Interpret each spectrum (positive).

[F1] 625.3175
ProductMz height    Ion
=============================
125.0953  21
189.1113  44        C9H17O4+
193.0830  20
211.0932  430       C9H16NaO4+
227.1268  137       C12H19O4+
249.1086  30
415.2313  46        C21H35O8+
437.2126  999       C21H34NaO8+
438.2150  55
625.3160  924       C30H50NaO12+ precursor
Assignment: Best ion formula, uncertain: C30H50NaO12+. Retention 8.5 min.

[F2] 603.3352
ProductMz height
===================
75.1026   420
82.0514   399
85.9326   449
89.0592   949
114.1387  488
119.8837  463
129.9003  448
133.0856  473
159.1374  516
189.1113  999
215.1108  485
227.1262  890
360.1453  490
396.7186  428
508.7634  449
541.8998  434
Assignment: Best ion formula, uncertain: C30H51O12+. This scan alone may not settle the call. Retention 8.5 min.

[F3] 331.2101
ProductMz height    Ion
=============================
81.0696   266       C6H9+
95.0852   466       C7H11+
97.0646   264       C6H9O+
98.9839   459
101.0591  311       C5H9O2+
107.0847  292       C8H11+
109.1008  304       C8H13+
121.1006  315       C9H13+
123.1168  249       C9H15+
125.0960  274       C8H13O+
129.0540  999       C6H9O3+
133.1004  362       C10H13+
135.0794  377       C9H11O+
135.1163  318       C10H15+
143.0697  375       C7H11O3+
145.1007  382       C11H13+
147.0647  274       C6H11O4+
148.0596  309
153.1273  456       C10H17O+
159.0646  338       C7H11O4+
159.1169  276       C12H15+
161.0803  347       C7H13O4+
161.1321  213       C12H17+
236.8059  282
255.1740  240
257.0800  851
257.1513  333
267.1720  337
271.1684  579
285.1833  482
289.1436  294
289.2162  297
295.1681  320
295.2056  242
313.1820  993
313.2122  929
Assignment: Best ion formula, uncertain: C17H31O6+. Another ion of the same compound would help confirm this. (p = 0.57). Retention 8.6 min.

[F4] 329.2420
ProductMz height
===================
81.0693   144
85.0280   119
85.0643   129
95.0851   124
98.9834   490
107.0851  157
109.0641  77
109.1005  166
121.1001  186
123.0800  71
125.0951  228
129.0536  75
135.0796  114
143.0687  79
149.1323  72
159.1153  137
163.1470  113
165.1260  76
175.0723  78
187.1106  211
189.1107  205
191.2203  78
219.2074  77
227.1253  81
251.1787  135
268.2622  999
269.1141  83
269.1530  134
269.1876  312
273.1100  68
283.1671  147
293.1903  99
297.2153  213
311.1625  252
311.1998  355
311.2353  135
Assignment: The ion is C17H33N2O4+. This scan alone may not settle the call. Retention 8.6 min.

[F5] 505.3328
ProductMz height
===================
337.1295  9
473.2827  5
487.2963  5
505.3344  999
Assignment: The ion is C24H50NaO9+. Another ion of the same compound would help confirm this. Retention 8.6 min.

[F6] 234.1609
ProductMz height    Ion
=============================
69.0695   18        C5H9+
71.0488   6
71.0852   8
81.0695   32        C6H9+
83.0851   85        C6H11+
85.0643   9
86.0596   16        C4H8NO+
93.0694   13        C7H9+
95.0851   30        C7H11+
97.0643   28        C6H9O+
97.1007   87        C7H13+
99.0798   6
100.0752  46        C5H10NO+
107.0850  35        C8H11+
109.1007  19        C8H13+
111.0800  42        C7H11O+
111.1164  8
114.0908  59        C6H12NO+
121.1007  37        C9H13+
123.1163  21        C9H15+
125.0956  33        C8H13O+
128.1066  38        C7H14NO+
135.1163  16
137.1320  7
139.1113  15
139.1476  14        C10H19+
142.1222  24        C8H16NO+
156.1377  8
156.1742  9
163.1476  226
164.1509  5
180.1737  5
181.1581  135
198.1846  198       C12H24NO+
199.1874  5
234.1612  999       C12H25ClNO+ precursor
Assignment: Best ion formula, uncertain: C12H25ClNO+. (p = 0.79). Retention 8.7 min.

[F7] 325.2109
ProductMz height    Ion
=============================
138.1274  69        C9H16N+
142.0861  6
144.1016  37        C7H14NO2+
182.1172  47        C10H16NO2+
209.1280  15        C11H17N2O2+
223.1436  123       C12H19N2O2+
224.1470  13
255.1698  55        C13H23N2O3+
256.1728  6
263.1748  15        C15H23N2O2+
265.1906  9
269.1853  30        C14H25N2O3+
293.1853  284       C16H25N2O3+
294.1886  44
295.2008  145       C16H27N2O3+
296.2041  22
297.2161  8
325.2112  999       C17H29N2O4+ precursor
Assignment: C17H29N2O4+; most likely C17H28N2O4 as [M+H]+. No structure assigned. (p = 0.86). Retention 8.8 min.

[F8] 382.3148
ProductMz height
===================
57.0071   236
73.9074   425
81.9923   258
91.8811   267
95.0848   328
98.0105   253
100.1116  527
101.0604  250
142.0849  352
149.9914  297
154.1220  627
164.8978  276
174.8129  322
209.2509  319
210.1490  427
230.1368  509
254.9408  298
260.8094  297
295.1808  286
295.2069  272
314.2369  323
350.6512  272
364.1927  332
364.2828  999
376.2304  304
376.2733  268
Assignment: The ion is C19H44NO6+. Another ion of the same compound would help confirm this. Retention 8.8 min.

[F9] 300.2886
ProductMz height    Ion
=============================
85.1004   6         C6H13+
104.0700  48        C4H10NO2+
277.0035  6
283.2802  12
300.2891  999       C18H38NO2+ precursor
Assignment: C18H38NO2+; most likely C18H37NO2 as [M+H]+. No structure assigned. (p = 0.77). Retention 8.8 min.

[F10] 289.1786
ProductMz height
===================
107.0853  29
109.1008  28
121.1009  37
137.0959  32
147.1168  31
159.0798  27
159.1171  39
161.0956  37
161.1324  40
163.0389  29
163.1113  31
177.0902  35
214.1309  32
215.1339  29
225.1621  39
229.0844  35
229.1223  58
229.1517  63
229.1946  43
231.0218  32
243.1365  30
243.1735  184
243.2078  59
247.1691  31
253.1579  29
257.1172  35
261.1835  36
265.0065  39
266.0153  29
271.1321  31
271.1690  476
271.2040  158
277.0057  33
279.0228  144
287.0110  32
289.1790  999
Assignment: The ion is C18H25O3+. Retention 8.8 min.

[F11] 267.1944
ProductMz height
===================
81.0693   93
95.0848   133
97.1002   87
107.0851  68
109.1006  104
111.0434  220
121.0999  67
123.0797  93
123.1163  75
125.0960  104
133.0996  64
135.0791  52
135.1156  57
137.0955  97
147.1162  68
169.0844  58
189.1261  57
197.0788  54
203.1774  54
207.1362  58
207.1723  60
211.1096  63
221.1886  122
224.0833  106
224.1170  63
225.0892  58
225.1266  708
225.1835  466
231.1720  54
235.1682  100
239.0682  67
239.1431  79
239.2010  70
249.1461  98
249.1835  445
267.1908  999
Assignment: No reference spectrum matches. Formula: undetermined. Mass differences fit H2O to 249.1835, CH4O to 235.1682, C2H2O to 225.1835, CH2O2 to 221.1886. Fragments with one fitting formula: 147.1162 C11H15+, 137.0955 C9H13O+, 123.1163 C9H15+, 123.0797 C8H11O+, 111.0434 C6H7O2+, 109.1006 C8H13+, 107.0851 C8H11+, 95.0848 C7H11+, 81.0693 C6H9+. Retention 8.9 min.

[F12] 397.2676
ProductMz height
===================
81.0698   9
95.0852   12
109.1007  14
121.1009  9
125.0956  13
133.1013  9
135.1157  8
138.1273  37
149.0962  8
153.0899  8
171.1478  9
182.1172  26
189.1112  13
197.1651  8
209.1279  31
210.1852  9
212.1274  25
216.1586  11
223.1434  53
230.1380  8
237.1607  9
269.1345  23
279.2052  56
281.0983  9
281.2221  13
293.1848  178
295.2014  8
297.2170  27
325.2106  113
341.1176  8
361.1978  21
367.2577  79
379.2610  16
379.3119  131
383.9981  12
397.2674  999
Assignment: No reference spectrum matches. Formula: undetermined. Mass differences fit CH2O to 367.2577. Fragments with one fitting formula: 138.1273 C9H16N+, 125.0956 C8H13O+, 121.1009 C9H13+, 109.1007 C8H13+, 95.0852 C7H11+, 81.0698 C6H9+. Retention 9.0 min.

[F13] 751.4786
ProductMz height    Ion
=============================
70.0177   12
89.0199   10
112.9714  10
114.0998  10
224.8972  12
256.7393  11
287.1449  26
312.2355  11
343.1324  12
345.1847  39
353.1336  13
403.2323  11
461.2686  18
554.0501  11
607.3046  12
679.4578  148       C41H64N2O4P+
751.4783  999       C44H68N2O6P+ precursor
Assignment: The ion is C44H68N2O6P+. This scan alone may not settle the call. (p = 0.92). Retention 9.0 min.

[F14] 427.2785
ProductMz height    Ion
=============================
71.0858   56        C5H11+
81.0696   59        C6H9+
83.0851   69        C6H11+
85.1008   69        C6H13+
89.0591   300
90.0629   67
95.0851   131       C7H11+
97.0640   50        C6H9O+
97.1006   45        C7H13+
107.0845  50        C8H11+
109.0637  45        C7H9O+
109.1005  110       C8H13+
111.0796  56        C7H11O+
119.0853  34
121.1001  62        C9H13+
123.0795  53        C8H11O+
123.1165  52        C9H15+
133.0854  225
134.0887  75
135.1160  81        C10H15+
137.0954  52        C9H13O+
147.1154  47        C11H15+
178.1159  34
203.1278  49        C10H19O4+
225.1586  58        C12H21N2O2+
241.1538  48        C12H21N2O3+
242.1380  62        C12H20NO4+
245.1515  46
255.1692  175       C13H23N2O3+
295.2000  235       C16H27N2O3+
313.2388  35
325.2108  665       C17H29N2O4+
345.2019  55
355.2203  52        C18H31N2O5+
395.2524  999       C21H35N2O5+
409.3089  48
Assignment: Best ion formula, uncertain: C22H39N2O6+. This scan alone may not settle the call. (p = 0.85). Retention 9.1 min.

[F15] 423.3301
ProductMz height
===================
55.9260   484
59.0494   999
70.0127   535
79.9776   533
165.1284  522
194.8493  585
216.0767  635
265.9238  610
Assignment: The ion is C22H47O7+. This scan alone may not settle the call. Retention 9.2 min.

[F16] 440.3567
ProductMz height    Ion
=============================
54.8927   32
59.0468   331
59.0498   831       C3H7O+
83.0854   43        C6H11+
89.0599   67        C4H9O2+
99.0804   38
115.1112  561       C7H15O+
117.0904  467       C6H13O2+
133.0856  124       C6H13O3+
142.8229  38
173.1530  999       C10H21O2+
175.1329  41        C9H19O3+
196.1690  40        C12H22NO+
227.8936  35
231.1950  66        C13H27O3+
233.1733  36
257.1230  42
289.8179  56
375.2019  40
380.2556  142
382.2354  71
436.8911  44
Assignment: C22H50NO7+; most likely C22H46O7 as [M+NH4]+. No structure assigned. Likely class: Organooxygen compounds. This scan alone may not settle the call. (p = 0.92). Retention 9.2 min.
Chance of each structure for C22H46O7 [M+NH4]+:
- CCCCOCC(C)OCC(C)OCC(C)OCC(C)OCC(C)OCC(C)O: 0.40
- CCCCOC(C)COC(C)COC(C)COC(C)COC(C)COC(C)CO: 0.13
- CC(C)COC(C)COC(C)COC(C)COC(C)COC(C)COC(C)CO: 0.05
- something else: 0.42

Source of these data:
Source given for the study: environmental samples
Mass spectrometer: LTQ Orbitrap Elite
Material: sea spray aerosol on filter
Study: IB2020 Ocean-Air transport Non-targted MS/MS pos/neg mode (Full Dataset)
